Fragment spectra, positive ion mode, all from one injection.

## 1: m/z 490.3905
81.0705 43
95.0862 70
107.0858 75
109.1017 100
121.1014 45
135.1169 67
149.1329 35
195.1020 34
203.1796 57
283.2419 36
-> Small ions: 109.1017 C8H13+, 107.0858 C8H11+, 95.0862 C7H11+, 81.0705 C6H9+. No formula scored well. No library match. tR 7.2 min.

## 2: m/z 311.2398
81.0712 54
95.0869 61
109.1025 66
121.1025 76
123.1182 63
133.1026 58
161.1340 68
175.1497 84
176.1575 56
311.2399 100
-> No formula scored well. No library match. tR 5.9 min.

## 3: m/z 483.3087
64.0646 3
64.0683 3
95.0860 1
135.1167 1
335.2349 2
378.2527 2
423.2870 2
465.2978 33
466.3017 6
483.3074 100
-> No formula scored well. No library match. tR 5.8 min.

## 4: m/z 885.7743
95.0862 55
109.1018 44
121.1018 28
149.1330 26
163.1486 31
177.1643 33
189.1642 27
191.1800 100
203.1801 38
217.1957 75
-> Small ions: 109.1018 C8H13+, 95.0862 C7H11+. No formula scored well. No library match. tR 6.9 min.

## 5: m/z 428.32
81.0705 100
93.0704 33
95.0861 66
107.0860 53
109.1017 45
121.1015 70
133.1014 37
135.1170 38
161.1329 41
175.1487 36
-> Small ions: 109.1017 C8H13+, 107.0860 C8H11+, 95.0861 C7H11+, 93.0704 C7H9+, 81.0705 C6H9+. No formula scored well. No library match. tR 7.1 min.

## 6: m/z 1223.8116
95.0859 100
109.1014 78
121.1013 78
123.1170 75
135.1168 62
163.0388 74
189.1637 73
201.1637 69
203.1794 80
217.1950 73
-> Small ions: 109.1014 C8H13+, 95.0859 C7H11+. No formula scored well. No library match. tR 6.3 min.

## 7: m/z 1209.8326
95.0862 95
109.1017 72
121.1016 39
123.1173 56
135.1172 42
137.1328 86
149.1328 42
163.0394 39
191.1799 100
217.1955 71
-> Small ions: 137.1328 C10H17+, 109.1017 C8H13+, 95.0862 C7H11+. No formula scored well. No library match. tR 7.3 min.

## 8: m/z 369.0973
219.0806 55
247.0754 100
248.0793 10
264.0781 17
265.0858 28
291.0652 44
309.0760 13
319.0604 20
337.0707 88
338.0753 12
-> No formula scored well. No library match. tR 7.1 min.

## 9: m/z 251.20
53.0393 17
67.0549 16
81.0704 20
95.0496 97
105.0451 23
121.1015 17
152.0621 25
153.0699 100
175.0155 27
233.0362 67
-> Small ions: 95.0496 C6H7O+, 81.0704 C6H9+, 67.0549 C5H7+, 53.0393 C4H5+. No formula scored well. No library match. tR 6.8 min.

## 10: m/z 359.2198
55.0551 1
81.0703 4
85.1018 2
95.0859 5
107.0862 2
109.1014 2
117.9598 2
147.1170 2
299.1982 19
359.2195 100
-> Small ions: 109.1014 C8H13+, 107.0862 C8H11+, 95.0859 C7H11+, 85.1018 C6H13+, 81.0703 C6H9+, 55.0551 C4H7+. No formula scored well. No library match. tR 6.9 min.

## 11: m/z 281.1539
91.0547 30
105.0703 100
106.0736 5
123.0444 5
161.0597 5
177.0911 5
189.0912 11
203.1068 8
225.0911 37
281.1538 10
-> Small ions: 123.0444 C7H7O2+, 105.0703 C8H9+, 91.0547 C7H7+. Often a marker: 91.0547 (benzyl or tropylium); isomers are possible. No formula scored well. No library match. tR 5.6 min.

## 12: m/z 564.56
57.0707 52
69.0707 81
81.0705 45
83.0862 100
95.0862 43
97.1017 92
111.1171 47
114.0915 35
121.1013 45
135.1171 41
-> Small ions: 111.1171 C8H15+, 97.1017 C7H13+, 95.0862 C7H11+, 83.0862 C6H11+, 81.0705 C6H9+, 69.0707 C5H9+, 57.0707 C4H9+. No formula scored well. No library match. tR 7.3 min.

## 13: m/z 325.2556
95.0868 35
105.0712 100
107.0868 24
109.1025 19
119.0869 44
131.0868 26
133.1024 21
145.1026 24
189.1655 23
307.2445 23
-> No formula scored well. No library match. tR 5.9 min.

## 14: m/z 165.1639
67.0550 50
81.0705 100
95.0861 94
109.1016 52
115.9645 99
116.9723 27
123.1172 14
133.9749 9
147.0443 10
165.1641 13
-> Small ions: 109.1016 C8H13+, 95.0861 C7H11+, 81.0705 C6H9+, 67.0550 C5H7+. No formula scored well. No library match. tR 6.7 min.

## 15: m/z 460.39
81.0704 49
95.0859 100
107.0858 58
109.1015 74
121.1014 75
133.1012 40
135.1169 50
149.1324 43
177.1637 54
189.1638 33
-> Small ions: 109.1015 C8H13+, 107.0858 C8H11+, 95.0859 C7H11+, 81.0704 C6H9+. No formula scored well. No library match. tR 5.6 min.

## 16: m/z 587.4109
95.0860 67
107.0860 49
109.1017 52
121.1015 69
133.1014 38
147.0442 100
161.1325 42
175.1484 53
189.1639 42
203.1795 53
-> Small ions: 109.1017 C8H13+, 107.0860 C8H11+, 95.0860 C7H11+. No formula scored well. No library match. tR 6.7 min.

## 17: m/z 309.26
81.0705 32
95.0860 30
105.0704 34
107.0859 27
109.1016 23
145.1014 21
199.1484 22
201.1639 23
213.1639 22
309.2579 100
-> Small ions: 109.1016 C8H13+, 107.0859 C8H11+, 105.0704 C8H9+, 95.0860 C7H11+, 81.0705 C6H9+. No formula scored well. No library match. tR 7.2 min.

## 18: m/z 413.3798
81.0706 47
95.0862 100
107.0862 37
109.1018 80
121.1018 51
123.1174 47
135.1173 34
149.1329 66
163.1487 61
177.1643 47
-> Small ions: 109.1018 C8H13+, 107.0862 C8H11+, 95.0862 C7H11+, 81.0706 C6H9+. No formula scored well. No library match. tR 7.0 min.

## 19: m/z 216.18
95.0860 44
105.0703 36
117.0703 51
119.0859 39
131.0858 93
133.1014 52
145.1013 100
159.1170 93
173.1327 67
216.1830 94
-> No formula scored well. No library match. tR 6.8 min.

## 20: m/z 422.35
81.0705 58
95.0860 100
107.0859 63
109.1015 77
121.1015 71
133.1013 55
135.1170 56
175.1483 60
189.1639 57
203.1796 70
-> Small ions: 109.1015 C8H13+, 107.0859 C8H11+, 95.0860 C7H11+, 81.0705 C6H9+. No formula scored well. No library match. tR 5.7 min.

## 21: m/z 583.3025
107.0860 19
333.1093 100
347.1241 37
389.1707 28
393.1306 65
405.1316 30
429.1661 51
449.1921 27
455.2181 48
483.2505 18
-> Small ions: 107.0860 C8H11+. No formula scored well. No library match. tR 7.1 min.

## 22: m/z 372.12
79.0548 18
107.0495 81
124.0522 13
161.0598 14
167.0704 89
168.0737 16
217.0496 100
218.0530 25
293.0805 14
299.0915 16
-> Probably not a sample metabolite as such: calcium adduct ion, CaC14H24N2O7+. tR 6.8 min.

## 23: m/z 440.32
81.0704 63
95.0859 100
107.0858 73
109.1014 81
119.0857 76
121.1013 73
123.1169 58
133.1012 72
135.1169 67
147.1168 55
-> Small ions: 119.0857 C9H11+, 109.1014 C8H13+, 107.0858 C8H11+, 95.0859 C7H11+, 81.0704 C6H9+. No formula scored well. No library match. tR 6.4 min.

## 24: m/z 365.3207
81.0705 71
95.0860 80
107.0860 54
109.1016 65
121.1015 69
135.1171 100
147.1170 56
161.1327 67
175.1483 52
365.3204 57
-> Small ions: 109.1016 C8H13+, 107.0860 C8H11+, 95.0860 C7H11+, 81.0705 C6H9+. No formula scored well. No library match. tR 5.7 min.

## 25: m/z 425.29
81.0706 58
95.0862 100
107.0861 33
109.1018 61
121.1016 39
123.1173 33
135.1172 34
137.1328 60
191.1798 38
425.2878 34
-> Small ions: 137.1328 C10H17+, 109.1018 C8H13+, 107.0861 C8H11+, 95.0862 C7H11+, 81.0706 C6H9+. No formula scored well. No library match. tR 7.3 min.

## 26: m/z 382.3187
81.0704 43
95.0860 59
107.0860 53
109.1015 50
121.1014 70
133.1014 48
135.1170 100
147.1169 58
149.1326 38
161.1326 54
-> Ion formula probably C27H41O+. The selected precursor is its M+1 isotope peak. tR 6.1 min.

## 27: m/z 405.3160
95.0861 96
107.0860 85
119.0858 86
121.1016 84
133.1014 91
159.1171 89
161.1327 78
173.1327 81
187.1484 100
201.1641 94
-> Small ions: 119.0858 C9H11+, 107.0860 C8H11+, 95.0861 C7H11+. No formula scored well. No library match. tR 5.9 min.

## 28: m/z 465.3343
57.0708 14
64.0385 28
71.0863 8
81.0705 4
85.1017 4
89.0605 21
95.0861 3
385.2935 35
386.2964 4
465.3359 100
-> Small ions: 95.0861 C7H11+, 89.0605 C4H9O2+, 85.1017 C6H13+, 81.0705 C6H9+, 71.0863 C5H11+, 57.0708 C4H9+. Often a marker: 89.0605 (polyethylene glycol unit); isomers are possible. No formula scored well. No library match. tR 6.9 min.

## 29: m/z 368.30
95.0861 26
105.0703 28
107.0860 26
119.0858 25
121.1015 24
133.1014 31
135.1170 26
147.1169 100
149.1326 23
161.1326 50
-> Small ions: 119.0858 C9H11+, 107.0860 C8H11+, 105.0703 C8H9+, 95.0861 C7H11+. No formula scored well. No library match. tR 6.5 min.

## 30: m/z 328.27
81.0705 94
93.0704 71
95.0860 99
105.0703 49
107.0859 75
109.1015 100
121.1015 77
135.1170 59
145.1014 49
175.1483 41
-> Small ions: 109.1015 C8H13+, 107.0859 C8H11+, 105.0703 C8H9+, 95.0860 C7H11+, 93.0704 C7H9+, 81.0705 C6H9+. No formula scored well. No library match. tR 7.2 min.

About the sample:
Organism or sample type: Euphorbiaceae
Mass spectrometer: Q-Exactive Plus
Preparation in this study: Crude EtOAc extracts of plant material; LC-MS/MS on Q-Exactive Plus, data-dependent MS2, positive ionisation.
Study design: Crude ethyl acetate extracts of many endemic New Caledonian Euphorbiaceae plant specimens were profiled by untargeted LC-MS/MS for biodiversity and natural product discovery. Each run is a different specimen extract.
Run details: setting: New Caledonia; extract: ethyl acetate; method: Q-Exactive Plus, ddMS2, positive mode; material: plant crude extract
Study: New Caledonian Euphorbiaceae part2
